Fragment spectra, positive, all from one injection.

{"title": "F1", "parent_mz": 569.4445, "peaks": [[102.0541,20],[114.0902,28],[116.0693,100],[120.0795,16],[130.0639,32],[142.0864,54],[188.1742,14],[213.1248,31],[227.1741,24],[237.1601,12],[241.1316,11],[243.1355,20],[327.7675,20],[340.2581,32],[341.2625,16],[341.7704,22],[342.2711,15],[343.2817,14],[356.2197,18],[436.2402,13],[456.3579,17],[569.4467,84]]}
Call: Low-mass fragments fit 116.0693 C5H10NO2+, 102.0541 C4H8NO2+. Retention 5.2 min.

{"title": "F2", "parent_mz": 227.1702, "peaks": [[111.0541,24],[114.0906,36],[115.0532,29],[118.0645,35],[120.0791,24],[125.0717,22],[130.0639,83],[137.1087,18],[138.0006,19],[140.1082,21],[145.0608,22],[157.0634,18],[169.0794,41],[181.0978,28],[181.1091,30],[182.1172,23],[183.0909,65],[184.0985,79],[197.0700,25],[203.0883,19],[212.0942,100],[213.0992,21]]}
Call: Not annotated. Retention 5.2 min.

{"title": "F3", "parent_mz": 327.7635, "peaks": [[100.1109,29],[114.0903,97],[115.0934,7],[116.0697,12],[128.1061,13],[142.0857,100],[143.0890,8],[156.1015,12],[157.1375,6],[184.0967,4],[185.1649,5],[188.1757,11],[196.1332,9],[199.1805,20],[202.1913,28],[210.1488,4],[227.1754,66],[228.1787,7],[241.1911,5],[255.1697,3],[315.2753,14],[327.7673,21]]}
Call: Low-mass fragments fit 116.0697 C5H10NO2+, 100.1109 C6H14N+. Retention 5.3 min.

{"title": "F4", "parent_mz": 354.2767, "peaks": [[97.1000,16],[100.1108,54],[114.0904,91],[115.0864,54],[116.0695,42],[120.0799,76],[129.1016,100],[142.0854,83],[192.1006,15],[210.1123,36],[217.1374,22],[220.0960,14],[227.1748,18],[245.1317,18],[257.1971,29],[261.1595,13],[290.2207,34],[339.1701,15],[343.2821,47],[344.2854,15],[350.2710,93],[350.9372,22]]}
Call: Low-mass fragments fit 116.0695 C5H10NO2+, 115.0864 C5H11N2O+, 100.1108 C6H14N+, 97.1000 C7H13+. Retention 5.4 min.

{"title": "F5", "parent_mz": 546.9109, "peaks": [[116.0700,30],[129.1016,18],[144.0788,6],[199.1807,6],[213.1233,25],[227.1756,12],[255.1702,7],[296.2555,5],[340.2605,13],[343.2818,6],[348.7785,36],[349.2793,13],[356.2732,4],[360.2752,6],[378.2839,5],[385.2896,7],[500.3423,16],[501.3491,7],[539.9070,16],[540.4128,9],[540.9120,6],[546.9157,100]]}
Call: Low-mass fragments fit 116.0700 C5H10NO2+. Retention 5.4 min.

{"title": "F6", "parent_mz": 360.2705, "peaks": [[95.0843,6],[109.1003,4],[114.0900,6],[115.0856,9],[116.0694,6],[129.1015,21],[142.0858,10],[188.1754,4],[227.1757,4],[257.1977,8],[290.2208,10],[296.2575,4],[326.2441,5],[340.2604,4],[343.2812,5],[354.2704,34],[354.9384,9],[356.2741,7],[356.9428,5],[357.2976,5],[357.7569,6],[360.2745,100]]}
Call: Precursor loses CH2O2 + H2O to 296.2575. Low-mass fragments fit 116.0694 C5H10NO2+, 115.0856 C5H11N2O+. Retention 5.4 min.

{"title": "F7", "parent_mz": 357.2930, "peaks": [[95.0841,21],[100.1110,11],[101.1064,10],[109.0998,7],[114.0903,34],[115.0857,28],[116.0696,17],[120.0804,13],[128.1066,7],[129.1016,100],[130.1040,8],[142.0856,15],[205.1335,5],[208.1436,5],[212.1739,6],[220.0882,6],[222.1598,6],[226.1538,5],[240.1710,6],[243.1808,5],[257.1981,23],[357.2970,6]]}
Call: Low-mass fragments fit 116.0696 C5H10NO2+, 115.0857 C5H11N2O+, 101.1064 C5H13N2+, 100.1110 C6H14N+. Retention 5.4 min.

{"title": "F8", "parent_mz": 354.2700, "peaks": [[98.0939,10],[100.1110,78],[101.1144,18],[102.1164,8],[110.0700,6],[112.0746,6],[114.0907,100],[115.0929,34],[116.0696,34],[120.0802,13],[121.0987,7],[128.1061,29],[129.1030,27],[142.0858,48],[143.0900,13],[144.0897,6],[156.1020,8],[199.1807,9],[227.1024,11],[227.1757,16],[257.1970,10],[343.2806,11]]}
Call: Low-mass fragments fit 116.0696 C5H10NO2+, 100.1110 C6H14N+. Retention 5.4 min.

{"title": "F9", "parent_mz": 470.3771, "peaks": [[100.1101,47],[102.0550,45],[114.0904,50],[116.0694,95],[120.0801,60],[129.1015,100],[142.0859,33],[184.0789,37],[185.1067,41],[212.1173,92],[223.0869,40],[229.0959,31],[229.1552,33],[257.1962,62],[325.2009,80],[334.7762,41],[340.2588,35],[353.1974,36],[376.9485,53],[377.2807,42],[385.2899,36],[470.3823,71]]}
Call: Low-mass fragments fit 116.0694 C5H10NO2+, 102.0550 C4H8NO2+, 100.1101 C6H14N+. Retention 5.4 min.

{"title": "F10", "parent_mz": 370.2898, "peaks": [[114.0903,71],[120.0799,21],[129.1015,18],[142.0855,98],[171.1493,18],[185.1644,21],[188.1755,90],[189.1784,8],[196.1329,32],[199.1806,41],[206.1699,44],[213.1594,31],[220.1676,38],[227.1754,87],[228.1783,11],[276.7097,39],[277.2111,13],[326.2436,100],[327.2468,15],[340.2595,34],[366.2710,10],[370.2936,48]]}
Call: Best ion formula, uncertain: C21H40NO4+. Retention 5.4 min.
Assigned peaks: 114.0903 = C6H12NO+; 120.0799 = C8H10N+; 142.0855 = C7H12NO2+; 196.1329 = C11H18NO2+; 370.2936 = precursor

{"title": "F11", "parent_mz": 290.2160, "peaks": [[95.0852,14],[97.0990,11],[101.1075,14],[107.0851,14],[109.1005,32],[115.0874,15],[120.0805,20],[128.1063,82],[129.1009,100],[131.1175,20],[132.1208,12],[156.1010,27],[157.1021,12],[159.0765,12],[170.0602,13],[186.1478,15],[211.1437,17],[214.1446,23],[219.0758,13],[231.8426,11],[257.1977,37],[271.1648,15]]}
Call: Low-mass fragments fit 101.1075 C5H13N2+, 97.0990 C7H13+. Retention 5.4 min.

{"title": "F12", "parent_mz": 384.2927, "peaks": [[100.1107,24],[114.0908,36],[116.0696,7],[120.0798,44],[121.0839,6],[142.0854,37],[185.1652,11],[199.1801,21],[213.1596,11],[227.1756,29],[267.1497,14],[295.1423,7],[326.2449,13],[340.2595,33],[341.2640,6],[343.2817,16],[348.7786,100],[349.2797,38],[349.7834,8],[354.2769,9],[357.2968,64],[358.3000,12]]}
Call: Low-mass fragments fit 116.0696 C5H10NO2+, 100.1107 C6H14N+. Retention 5.4 min.

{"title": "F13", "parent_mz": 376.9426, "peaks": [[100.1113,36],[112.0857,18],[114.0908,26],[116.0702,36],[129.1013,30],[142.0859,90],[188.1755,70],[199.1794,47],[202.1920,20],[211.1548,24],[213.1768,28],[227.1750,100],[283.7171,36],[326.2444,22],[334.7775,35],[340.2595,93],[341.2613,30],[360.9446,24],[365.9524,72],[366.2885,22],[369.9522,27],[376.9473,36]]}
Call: Low-mass fragments fit 116.0702 C5H10NO2+, 100.1113 C6H14N+. Retention 5.5 min.

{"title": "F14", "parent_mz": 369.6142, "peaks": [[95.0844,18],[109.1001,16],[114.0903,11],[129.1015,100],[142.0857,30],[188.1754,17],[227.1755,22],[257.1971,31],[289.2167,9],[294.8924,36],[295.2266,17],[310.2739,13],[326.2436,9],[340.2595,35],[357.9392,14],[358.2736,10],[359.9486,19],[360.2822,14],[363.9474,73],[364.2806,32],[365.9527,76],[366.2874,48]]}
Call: Unknown. Retention 5.6 min.

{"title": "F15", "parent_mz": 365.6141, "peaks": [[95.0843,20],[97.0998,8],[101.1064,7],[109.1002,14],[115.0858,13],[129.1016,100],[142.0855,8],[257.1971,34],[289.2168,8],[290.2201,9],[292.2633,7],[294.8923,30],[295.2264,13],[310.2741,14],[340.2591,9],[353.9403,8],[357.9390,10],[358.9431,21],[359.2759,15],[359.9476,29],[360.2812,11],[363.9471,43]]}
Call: Low-mass fragments fit 115.0858 C5H11N2O+, 101.1064 C5H13N2+, 97.0998 C7H13+. Retention 5.6 min.

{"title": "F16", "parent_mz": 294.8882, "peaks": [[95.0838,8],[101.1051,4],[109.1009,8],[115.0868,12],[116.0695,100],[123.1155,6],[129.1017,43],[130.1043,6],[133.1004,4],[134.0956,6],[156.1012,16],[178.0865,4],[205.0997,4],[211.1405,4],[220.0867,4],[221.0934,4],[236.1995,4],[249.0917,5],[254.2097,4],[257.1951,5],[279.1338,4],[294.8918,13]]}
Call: Unassigned. Retention 5.6 min.

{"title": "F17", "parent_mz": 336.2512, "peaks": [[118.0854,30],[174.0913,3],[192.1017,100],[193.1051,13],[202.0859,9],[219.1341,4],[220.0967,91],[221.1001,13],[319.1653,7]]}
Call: Best ion formula, uncertain: C20H34NO3+. Retention 5.6 min.
Assigned peaks: 118.0854 = C5H12NO2+; 192.1017 = C11H14NO2+

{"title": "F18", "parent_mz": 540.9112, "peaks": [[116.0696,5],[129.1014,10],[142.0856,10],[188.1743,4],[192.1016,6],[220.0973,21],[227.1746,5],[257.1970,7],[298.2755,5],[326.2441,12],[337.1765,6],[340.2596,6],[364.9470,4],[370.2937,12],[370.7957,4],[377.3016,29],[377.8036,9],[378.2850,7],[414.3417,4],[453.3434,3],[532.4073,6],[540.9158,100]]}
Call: Low-mass fragments fit 116.0696 C5H10NO2+. Retention 5.6 min.

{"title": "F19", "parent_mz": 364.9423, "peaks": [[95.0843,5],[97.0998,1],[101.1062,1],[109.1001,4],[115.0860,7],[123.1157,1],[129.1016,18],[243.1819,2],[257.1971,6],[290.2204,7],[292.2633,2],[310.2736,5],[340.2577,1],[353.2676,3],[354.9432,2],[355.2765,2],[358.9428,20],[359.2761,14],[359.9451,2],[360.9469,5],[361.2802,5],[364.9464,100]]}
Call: Low-mass fragments fit 115.0860 C5H11N2O+, 101.1062 C5H13N2+, 97.0998 C7H13+. Retention 5.6 min.

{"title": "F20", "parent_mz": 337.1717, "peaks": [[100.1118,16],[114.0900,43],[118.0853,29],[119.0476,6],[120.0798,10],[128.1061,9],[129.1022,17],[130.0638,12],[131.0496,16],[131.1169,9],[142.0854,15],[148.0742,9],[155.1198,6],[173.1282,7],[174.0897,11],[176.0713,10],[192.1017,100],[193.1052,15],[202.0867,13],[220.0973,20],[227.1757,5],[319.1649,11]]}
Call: Ion C17H25N2O5+, likely [M+H]+ of C17H24N2O5; structure open. Class: Carboxylic acids and derivatives. Retention 5.7 min.
Assigned peaks: 100.1118 = C6H14N+; 114.0900 = C6H12NO+; 118.0853 = C5H12NO2+; 119.0476 = C8H7O+; 120.0798 = C8H10N+; 128.1061 = C7H14NO+; 130.0638 = C9H8N+; 131.0496 = C9H7O+; 131.1169 = C6H15N2O+; 142.0854 = C7H12NO2+; 148.0742 = C9H10NO+; 173.1282 = C8H17N2O2+; 174.0897 = C11H12NO+; 176.0713 = C10H10NO2+; 192.1017 = C11H14NO2+; 202.0867 = C12H12NO2+; 220.0973 = C12H14NO3+; 319.1649 = C17H23N2O4+ loss of H2O

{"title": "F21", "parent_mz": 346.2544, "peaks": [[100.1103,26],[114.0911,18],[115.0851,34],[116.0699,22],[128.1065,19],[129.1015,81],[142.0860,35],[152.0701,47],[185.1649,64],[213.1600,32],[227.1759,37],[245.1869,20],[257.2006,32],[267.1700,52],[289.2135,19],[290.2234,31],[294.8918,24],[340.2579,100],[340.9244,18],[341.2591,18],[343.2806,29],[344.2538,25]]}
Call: Low-mass fragments fit 116.0699 C5H10NO2+, 115.0851 C5H11N2O+, 100.1103 C6H14N+. Retention 5.7 min.

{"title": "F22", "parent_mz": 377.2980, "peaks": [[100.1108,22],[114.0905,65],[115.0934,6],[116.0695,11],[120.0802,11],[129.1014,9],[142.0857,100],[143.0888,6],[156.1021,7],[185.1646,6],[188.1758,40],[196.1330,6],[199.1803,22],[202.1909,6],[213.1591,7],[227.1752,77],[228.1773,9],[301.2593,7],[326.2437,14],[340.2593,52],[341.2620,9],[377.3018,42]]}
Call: Low-mass fragments fit 116.0695 C5H10NO2+, 100.1108 C6H14N+. Retention 5.7 min.

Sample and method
Species: Photorhabdus or Xenorhabdus
Instrument: impact
Preparation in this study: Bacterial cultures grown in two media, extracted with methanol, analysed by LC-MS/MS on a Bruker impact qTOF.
Run details: extract: methanol; material: bacterial culture extract; method: Bruker impact qTOF LC-MS/MS
Project: PhotoXeno Thai screen
